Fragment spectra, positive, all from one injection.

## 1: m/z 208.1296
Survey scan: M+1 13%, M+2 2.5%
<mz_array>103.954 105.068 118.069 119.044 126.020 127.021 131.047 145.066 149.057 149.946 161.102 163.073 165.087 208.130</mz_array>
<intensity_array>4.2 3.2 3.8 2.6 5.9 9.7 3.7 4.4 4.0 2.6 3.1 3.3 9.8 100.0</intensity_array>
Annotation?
Mass differences fit C3H9N to 149.057. It comes off at 2.8 min. Collision energy 14.

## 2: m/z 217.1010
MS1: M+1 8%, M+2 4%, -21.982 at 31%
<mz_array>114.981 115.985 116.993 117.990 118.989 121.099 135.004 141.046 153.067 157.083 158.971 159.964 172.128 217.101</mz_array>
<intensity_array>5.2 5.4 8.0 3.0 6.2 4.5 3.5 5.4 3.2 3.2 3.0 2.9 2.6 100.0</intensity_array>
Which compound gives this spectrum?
Unassigned. It comes off at 2.9 min. Collision energy 14.9.

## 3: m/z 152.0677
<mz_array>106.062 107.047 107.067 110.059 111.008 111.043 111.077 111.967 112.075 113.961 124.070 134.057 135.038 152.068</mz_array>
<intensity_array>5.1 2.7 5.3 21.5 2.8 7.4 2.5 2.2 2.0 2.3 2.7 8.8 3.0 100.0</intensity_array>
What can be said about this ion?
Formula candidates: C6H11NNaO2+ (score 0.08, explains 45%). Mass differences fit H2O to 134.057, CH3NO to 107.047, CH2O2 to 106.062. By mass alone: 112.075 C6H10NO+. It comes off at 3.0 min. Collision energy 9.7.

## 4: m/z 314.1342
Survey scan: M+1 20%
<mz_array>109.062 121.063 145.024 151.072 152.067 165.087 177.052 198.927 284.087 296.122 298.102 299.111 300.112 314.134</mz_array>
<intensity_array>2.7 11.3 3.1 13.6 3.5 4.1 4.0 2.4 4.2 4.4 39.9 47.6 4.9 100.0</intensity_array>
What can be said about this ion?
Formula candidates: C16H21NNaO4+ (score 0.09, explains 72%). It comes off at 3.1 min. Collision energy 23.

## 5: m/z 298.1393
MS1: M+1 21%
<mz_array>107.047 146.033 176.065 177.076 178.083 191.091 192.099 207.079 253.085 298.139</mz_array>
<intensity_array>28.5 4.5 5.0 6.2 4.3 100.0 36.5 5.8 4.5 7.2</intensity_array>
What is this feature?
No annotation. It comes off at 3.2 min. Collision energy 21.

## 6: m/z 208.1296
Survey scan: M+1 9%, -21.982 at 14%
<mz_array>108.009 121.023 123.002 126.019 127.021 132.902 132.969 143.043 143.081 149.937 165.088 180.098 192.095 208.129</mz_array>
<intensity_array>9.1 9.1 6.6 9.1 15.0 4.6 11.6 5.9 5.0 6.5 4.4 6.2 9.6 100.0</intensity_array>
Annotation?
Mass differences fit C2H4 to 180.098. It comes off at 3.4 min. Collision energy 14.

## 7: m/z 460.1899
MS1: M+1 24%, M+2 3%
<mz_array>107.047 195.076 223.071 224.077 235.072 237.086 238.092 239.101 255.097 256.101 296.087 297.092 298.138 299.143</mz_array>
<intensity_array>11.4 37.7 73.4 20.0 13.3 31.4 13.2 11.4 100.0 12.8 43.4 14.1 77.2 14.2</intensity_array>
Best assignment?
Mass differences fit C6H10O5 to 298.138. It comes off at 3.4 min. Collision energy 34.

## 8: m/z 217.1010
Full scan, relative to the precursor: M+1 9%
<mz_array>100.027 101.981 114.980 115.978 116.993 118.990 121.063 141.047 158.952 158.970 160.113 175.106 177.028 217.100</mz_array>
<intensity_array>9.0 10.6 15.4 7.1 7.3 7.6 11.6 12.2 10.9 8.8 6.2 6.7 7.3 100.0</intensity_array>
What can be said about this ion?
Not annotated. It comes off at 3.4 min. Collision energy 14.9.

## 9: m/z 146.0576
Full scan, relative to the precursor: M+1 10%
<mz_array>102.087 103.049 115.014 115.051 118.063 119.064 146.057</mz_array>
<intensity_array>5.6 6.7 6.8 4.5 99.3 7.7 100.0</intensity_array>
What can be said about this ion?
Best ion formula, uncertain: C7H9NNaO+. The call may need more than this one scan. It comes off at 3.7 min. Collision energy 9.

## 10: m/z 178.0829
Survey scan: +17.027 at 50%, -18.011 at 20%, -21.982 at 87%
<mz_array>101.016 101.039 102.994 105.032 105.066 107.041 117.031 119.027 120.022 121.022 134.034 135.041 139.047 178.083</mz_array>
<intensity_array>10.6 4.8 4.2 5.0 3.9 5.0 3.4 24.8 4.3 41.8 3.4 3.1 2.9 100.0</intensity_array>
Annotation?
No annotation. It comes off at 3.8 min. Collision energy 12.

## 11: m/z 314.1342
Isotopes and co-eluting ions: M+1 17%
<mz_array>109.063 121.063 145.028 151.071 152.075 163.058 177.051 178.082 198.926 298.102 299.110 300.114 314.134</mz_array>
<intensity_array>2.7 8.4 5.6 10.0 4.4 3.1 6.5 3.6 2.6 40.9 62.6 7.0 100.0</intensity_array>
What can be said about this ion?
Unknown. It comes off at 3.8 min. Collision energy 23.

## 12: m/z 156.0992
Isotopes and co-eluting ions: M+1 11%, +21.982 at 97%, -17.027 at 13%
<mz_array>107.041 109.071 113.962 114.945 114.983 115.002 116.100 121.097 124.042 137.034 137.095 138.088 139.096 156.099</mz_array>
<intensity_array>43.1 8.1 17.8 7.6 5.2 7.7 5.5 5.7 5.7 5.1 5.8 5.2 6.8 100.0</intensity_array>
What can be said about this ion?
Mass differences fit H2O to 138.088. By mass alone: 139.096 C6H11N4+. It comes off at 3.8 min. Collision energy 10.

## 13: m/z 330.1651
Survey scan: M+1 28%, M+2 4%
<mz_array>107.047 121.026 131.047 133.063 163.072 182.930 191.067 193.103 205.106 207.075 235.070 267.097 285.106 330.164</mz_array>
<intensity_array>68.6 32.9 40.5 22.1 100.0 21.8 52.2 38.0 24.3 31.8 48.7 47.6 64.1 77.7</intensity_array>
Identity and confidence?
Mass differences fit C2H7N to 285.106. It comes off at 3.9 min. Collision energy 24.

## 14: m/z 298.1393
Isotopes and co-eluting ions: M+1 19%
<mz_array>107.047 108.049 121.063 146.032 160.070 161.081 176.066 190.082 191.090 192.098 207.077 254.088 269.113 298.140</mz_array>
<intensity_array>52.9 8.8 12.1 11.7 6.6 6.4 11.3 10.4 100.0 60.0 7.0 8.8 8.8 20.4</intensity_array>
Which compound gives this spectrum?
No confident match or formula. It comes off at 3.9 min. Collision energy 21.

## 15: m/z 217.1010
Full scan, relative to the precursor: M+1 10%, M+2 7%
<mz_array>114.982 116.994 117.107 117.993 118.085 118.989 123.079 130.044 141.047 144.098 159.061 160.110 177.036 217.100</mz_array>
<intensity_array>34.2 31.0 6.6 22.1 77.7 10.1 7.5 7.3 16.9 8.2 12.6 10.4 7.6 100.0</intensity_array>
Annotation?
By mass alone: 118.085 C5H12NO2+. It comes off at 4.0 min. Collision energy 14.9.

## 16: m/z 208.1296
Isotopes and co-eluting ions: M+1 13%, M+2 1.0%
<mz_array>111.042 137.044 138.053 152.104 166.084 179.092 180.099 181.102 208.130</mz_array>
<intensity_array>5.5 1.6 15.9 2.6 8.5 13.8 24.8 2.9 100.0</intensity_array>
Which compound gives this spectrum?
Mass differences fit C2H4 to 180.099, C3H6 to 166.084. It comes off at 4.2 min. Collision energy 14.

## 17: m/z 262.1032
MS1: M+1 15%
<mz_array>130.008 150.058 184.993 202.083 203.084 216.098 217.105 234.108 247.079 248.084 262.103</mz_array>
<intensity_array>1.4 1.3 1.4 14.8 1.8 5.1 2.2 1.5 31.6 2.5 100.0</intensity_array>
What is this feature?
Best ion formula, uncertain: C12H17NNaO4+. Another ion of the same compound would help confirm this. It comes off at 4.2 min. Collision energy 18.5.
Peak assignments: 202.083 = C10H13NNaO2+ | 216.098 = C11H15NNaO2+ | 234.108 = C11H17NNaO3+ | 247.079 = C11H14NNaO4+• | 262.103 = precursor

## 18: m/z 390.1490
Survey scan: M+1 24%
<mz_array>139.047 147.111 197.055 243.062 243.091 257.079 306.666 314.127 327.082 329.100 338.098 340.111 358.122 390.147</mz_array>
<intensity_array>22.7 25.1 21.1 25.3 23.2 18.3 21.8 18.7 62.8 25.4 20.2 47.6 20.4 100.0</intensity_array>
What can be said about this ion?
Formula candidates: C16H20N7O5+ (score 0.11, explains 77%). Mass differences fit CH4O to 358.122. By mass alone: 147.111 C6H15N2O2+. It comes off at 4.3 min. Collision energy 29.

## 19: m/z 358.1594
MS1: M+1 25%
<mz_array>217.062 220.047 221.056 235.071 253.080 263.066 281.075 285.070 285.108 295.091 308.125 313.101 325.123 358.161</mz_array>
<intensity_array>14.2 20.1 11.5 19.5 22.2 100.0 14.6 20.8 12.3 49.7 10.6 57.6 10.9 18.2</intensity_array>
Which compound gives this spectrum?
Mass differences fit C2H7N to 313.101. It comes off at 4.4 min. Collision energy 26.

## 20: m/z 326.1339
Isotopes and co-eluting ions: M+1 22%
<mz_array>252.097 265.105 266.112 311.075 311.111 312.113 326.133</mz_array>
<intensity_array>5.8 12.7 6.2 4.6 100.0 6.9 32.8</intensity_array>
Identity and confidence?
Formula candidates: C12H25NO7P+ (score 0.38, explains 81%). It comes off at 4.5 min. Collision energy 24.

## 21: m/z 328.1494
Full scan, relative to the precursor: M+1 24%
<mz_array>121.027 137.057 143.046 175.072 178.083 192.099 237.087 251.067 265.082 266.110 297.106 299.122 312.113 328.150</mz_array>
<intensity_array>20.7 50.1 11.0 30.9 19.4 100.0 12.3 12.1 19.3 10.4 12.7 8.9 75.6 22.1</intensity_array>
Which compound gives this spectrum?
Best ion formula, uncertain: C17H23NNaO4+. It comes off at 4.5 min. Collision energy 24.
Peak assignments: 121.027 = C7H5O2+ | 137.057 = C6H10NaO2+ | 143.046 = C8H8NaO+ | 175.072 = C9H12NaO2+ | 178.083 = C8H13NNaO2+ | 192.099 = C9H15NNaO2+ | 237.087 = C14H14NaO2+ | 297.106 = C16H18NaO4+ | 299.122 = C16H20NaO4+ | 328.150 = precursor

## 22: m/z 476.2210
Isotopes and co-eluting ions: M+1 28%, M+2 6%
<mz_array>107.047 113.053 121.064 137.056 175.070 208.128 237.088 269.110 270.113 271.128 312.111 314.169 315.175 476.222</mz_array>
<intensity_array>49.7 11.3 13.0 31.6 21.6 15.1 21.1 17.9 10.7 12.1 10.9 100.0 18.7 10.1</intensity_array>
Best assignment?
Mass differences fit C6H10O5 to 314.169. By mass alone: 121.064 C8H9O+. It comes off at 4.5 min. Collision energy 36.

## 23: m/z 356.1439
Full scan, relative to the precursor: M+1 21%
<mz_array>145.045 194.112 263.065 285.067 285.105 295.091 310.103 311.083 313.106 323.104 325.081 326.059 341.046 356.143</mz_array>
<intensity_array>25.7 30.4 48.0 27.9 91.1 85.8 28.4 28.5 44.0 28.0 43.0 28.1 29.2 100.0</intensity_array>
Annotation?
Mass differences fit C2H6O to 310.103. It comes off at 4.5 min. Collision energy 26.

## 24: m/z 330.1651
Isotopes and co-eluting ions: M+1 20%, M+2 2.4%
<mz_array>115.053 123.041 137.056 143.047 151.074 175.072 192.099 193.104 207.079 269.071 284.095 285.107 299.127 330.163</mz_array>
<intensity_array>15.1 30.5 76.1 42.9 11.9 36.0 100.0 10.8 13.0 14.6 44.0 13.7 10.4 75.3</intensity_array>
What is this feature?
Best ion formula, uncertain: C17H25NNaO4+. It comes off at 4.6 min. Collision energy 24.
Peak assignments: 115.053 = C9H7+ | 123.041 = C5H8NaO2+ | 137.056 = C6H10NaO2+ | 151.074 = C9H11O2+ | 175.072 = C9H12NaO2+ | 192.099 = C9H15NNaO2+ | 207.079 = C15H11O+ | 285.107 = C15H18NaO4+ | 330.163 = precursor

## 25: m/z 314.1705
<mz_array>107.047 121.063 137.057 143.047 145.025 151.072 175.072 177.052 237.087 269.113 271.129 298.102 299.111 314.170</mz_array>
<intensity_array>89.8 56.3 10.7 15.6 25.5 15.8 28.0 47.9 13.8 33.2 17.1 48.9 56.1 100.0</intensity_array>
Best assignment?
The ion is C14H29KNO4+. Another ion of the same compound would help confirm this. The spectrum may be mixed. It comes off at 4.6 min. Collision energy 23.

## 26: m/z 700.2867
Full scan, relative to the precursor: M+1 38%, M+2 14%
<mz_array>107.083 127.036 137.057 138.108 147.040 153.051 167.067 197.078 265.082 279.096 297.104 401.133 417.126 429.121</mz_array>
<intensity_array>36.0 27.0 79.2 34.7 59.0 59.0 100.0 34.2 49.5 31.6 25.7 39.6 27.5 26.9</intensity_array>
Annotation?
No confident match or formula. It comes off at 4.6 min. Collision energy 54.

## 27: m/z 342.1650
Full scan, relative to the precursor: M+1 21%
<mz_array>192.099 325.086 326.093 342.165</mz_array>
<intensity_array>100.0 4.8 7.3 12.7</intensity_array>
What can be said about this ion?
Not annotated. It comes off at 4.8 min. Collision energy 25.

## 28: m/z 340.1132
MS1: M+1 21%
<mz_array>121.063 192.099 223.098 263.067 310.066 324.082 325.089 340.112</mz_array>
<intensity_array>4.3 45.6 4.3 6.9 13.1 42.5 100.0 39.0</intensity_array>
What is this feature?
Formula candidates: C17H19NNaO5+ (score 0.19, explains 85%). It comes off at 4.8 min. Collision energy 25.

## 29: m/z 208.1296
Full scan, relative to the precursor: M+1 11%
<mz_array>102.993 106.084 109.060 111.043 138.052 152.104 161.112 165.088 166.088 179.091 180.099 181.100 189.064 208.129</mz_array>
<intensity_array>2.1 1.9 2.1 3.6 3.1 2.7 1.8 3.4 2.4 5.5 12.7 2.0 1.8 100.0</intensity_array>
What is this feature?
Mass differences fit C2H4 to 180.099. It comes off at 4.8 min. Collision energy 14.

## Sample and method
Organism or sample type: Homo sapiens
Acquired on: Agilent 6550 QTOF
Material: follicular fluid
Clinical group: unexplained infertility
Method: RPLC positive mode
Run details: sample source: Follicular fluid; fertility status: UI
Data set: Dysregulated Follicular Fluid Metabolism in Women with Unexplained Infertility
